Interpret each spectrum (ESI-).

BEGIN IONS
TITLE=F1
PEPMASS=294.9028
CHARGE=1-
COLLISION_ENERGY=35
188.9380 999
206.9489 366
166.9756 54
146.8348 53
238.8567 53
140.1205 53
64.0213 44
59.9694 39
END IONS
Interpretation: Reads as inorganic or metal-containing ion. (p = 0.80). tR 18.6 min.

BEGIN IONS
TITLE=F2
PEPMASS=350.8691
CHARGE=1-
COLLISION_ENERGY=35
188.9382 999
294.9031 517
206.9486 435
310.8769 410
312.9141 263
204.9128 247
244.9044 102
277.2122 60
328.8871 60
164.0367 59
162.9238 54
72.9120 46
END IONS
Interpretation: Reads as inorganic or metal-containing ion. (p = 0.80). tR 18.6 min.

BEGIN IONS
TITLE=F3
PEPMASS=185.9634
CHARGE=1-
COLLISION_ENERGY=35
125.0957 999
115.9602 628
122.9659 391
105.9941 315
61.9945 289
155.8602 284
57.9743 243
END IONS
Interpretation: Reads as inorganic or metal-containing ion. This scan alone may not settle the call. (p = 0.78). tR 18.7 min.

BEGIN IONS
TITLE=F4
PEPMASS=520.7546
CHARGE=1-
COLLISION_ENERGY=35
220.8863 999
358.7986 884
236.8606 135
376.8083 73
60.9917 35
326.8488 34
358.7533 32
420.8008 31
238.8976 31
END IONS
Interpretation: Reads as inorganic or metal-containing ion. (p = 0.80). tR 18.9 min.

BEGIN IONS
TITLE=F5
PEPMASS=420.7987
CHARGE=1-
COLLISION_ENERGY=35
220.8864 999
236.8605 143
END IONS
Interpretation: Reads as inorganic or metal-containing ion. (p = 0.80). tR 18.8 min.

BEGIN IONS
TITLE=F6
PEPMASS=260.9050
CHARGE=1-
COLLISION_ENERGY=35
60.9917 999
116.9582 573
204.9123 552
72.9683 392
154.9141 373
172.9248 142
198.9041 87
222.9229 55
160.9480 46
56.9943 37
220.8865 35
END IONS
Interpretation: Reads as inorganic or metal-containing ion. (p = 0.80). tR 18.8 min.

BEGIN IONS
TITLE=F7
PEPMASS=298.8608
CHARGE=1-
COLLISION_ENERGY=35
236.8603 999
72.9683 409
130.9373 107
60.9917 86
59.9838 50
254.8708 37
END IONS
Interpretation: Reads as inorganic or metal-containing ion. (p = 0.80). tR 18.8 min.

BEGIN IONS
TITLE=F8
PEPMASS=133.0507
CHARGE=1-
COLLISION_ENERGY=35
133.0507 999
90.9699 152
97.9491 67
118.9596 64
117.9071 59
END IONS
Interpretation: Best ion formula, uncertain: C5H9O4-. This scan alone may not settle the call. tR 18.7 min.

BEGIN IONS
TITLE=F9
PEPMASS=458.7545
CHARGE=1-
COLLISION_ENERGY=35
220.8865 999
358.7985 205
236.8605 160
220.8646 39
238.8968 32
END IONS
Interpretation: Reads as inorganic or metal-containing ion. (p = 0.80). tR 18.9 min.

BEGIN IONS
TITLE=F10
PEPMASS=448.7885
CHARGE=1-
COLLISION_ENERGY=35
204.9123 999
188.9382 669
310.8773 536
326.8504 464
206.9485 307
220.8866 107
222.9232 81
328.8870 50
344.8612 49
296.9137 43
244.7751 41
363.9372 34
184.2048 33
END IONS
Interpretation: Reads as inorganic or metal-containing ion. (p = 0.80). tR 18.6 min.

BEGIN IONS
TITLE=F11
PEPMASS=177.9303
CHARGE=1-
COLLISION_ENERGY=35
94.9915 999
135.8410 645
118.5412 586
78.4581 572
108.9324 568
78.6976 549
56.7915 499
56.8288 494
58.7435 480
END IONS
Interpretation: Reads as inorganic or metal-containing ion. This scan alone may not settle the call. (p = 0.78). tR 18.8 min.

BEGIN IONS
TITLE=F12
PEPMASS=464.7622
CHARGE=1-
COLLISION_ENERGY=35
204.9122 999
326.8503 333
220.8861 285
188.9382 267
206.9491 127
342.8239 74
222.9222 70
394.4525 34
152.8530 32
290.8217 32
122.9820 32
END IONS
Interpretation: Reads as inorganic or metal-containing ion. (p = 0.80). tR 18.6 min.

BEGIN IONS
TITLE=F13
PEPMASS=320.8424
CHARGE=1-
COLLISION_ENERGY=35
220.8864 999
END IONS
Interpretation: Reads as inorganic or metal-containing ion. (p = 0.80). tR 18.7 min.

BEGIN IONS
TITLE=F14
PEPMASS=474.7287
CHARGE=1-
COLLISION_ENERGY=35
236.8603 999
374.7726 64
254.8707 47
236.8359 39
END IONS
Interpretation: Reads as inorganic or metal-containing ion. This scan alone may not settle the call. (p = 0.78). tR 19.0 min.

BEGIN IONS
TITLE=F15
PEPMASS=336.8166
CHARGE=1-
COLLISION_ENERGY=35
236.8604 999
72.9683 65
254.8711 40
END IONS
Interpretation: Reads as inorganic or metal-containing ion. (p = 0.80). tR 18.8 min.

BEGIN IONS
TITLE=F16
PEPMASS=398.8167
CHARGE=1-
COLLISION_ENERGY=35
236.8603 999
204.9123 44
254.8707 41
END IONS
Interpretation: Reads as inorganic or metal-containing ion. (p = 0.80). tR 18.9 min.

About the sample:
Organism or sample type: Mus musculus
Acquired on: Thermo Q Exactive Orbitrap
This injection: treatment: 13C-glucose infusion of dam for 3 hours; health: diabetic pregnancy (hyperglycemic); genotype: Akita diabetic dam; time: embryonic day 15; material: fetal brain; chromatography: HILIC; SeQuant ZIC-HILIC (150 x 2.1mm,5um)
Data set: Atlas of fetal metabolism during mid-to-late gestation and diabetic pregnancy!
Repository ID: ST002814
